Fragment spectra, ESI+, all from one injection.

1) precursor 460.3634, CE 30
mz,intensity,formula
159.0653,100,C7H11O4+
88.1120,67,
102.1287,39,
60.9930,38,
73.1040,37,
Composition C25H50NO6+; not identified further. This scan alone may not settle the call. Estimated probability 0.95. The spectrum may be mixed. RT = 7.5 min

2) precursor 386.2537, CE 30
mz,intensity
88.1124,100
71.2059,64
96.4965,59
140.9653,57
Best ion formula, uncertain: C20H36NO6+. This scan alone may not settle the call. Much of the strong signal is not assigned to this ion. The spectrum may be mixed. RT = 7.5 min

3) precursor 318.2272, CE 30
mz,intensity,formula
99.0437,100,C5H7O2+
157.0861,61,C8H13O3+
285.4685,38,
137.7794,36,
272.2181,33,
58.4716,32,
Best ion formula, uncertain: C16H32NO5+. This scan alone may not settle the call. Estimated probability 0.70. The spectrum may be mixed. RT = 7.5 min

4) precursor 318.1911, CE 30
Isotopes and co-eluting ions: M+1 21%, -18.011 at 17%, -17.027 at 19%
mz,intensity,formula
101.0597,100,C5H9O2+
97.0650,89,C6H9O+
99.0441,87,C5H7O2+
115.0753,82,C6H11O2+
113.0603,79,C6H9O2+
157.0869,65,
65.0401,59,
298.3657,55,
94.9654,43,
Best ion formula, uncertain: C15H28NO6+. Estimated probability 0.87. RT = 7.5 min

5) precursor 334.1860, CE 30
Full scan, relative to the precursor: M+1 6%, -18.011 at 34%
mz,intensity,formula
97.0648,100,C6H9O+
101.0598,68,C5H9O2+
113.0598,59,C6H9O2+
115.0621,37,
99.0440,36,C5H7O2+
82.0776,33,
160.1354,33,
Best ion formula, uncertain: C15H28NO7+. This scan alone may not settle the call. Estimated probability 0.87. RT = 7.5 min

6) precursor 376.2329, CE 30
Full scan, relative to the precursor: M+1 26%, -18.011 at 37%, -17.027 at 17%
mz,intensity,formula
88.1123,100,C5H14N+
99.0439,79,C5H7O2+
97.0643,70,C6H9O+
264.0527,67,
Best ion formula, uncertain: C18H34NO7+. Estimated probability 0.64. RT = 7.5 min

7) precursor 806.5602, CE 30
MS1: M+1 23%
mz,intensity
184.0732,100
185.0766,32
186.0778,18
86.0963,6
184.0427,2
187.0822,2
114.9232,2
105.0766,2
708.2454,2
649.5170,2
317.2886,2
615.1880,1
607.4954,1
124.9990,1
Likely the lipid PC 38:7 (C46H78NO8P, [M+H]+). The selected precursor is its M+2 isotope peak. Estimated probability 0.74. RT = 7.5 min

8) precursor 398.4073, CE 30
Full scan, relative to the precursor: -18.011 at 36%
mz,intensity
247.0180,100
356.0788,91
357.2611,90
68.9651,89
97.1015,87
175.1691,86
Composition C26H53O2+; not identified further. The selected precursor is its M+1 isotope peak. RT = 7.5 min

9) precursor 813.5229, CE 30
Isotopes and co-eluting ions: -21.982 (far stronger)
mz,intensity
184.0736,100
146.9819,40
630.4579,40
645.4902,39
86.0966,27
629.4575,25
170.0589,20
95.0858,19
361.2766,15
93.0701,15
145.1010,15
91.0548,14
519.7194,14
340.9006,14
Composition C45H76NNaO8P+; not identified further. The selected precursor is its M+1 isotope peak. Estimated probability 0.96. RT = 7.5 min

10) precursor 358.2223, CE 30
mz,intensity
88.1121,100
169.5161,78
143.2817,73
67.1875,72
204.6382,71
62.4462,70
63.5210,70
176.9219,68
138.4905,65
Best ion formula, uncertain: C18H32NO6+. This ion alone may not settle the call. Much of the strong signal is not assigned to this ion. The spectrum may be mixed. RT = 7.5 min

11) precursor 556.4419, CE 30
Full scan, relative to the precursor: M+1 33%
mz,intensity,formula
133.0861,100,C6H13O3+
89.0596,96,C4H9O2+
436.8061,57,
60.0068,56,
Likely formula C28H58O9 ([M+NH4]+, ion C28H62NO9+). Estimated probability 0.73. RT = 7.5 min.
Structure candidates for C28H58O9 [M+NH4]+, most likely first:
  Octaethylene glycol monododecyl ether, CCCCCCCCCCCCOCCOCCOCCOCCOCCOCCOCCOCCO (30%)
  CCCCCCOCCOCCOCCOCCOCCOCCOCCOCCOCCCCCC (7%)
  CCCCCCCOCCOCCOCCOCCOCCOCCOCCOCCOCCCCC (4%)
  other (59%)

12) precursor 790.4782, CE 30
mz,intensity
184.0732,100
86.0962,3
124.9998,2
Tentatively the lipid PC 34:5 (C42H74NO8P, [M+K]+). This ion alone may not settle the call. Estimated probability 0.64. The spectrum may be mixed. RT = 7.5 min

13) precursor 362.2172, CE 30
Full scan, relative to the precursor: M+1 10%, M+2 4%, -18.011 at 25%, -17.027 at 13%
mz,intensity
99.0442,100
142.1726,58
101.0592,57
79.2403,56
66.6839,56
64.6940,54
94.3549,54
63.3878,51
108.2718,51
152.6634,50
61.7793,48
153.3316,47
Composition C17H32NO7+; not identified further. This scan alone may not settle the call. Much of the strong signal is not assigned to this ion. RT = 7.5 min

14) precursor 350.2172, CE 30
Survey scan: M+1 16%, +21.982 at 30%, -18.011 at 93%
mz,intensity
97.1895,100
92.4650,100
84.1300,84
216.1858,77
Best ion formula, uncertain: C16H32NO7+. This ion alone may not settle the call. Much of the strong signal is not assigned to this ion. RT = 7.5 min

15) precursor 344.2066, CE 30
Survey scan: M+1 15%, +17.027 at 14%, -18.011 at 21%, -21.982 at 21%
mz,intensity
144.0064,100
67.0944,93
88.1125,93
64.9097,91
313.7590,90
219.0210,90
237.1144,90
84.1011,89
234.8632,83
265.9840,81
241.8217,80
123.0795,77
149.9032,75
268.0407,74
Best ion formula, uncertain: C17H30NO6+. This ion alone may not settle the call. Much of the strong signal is not assigned to this ion. RT = 7.5 min

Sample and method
Organism or sample type: Caenorhabditis elegans
Instrument: Thermo Orbitrap ID-X Tribrid
Medium: NGM plates with OP50, 51 mM NaCl
Material: whole worms (day 1 adults)
Time: day 1 adult
Genotype: wild type
Method: positive mode lipidomics, C18
This injection: sample source: C.Elegans tissue
Study: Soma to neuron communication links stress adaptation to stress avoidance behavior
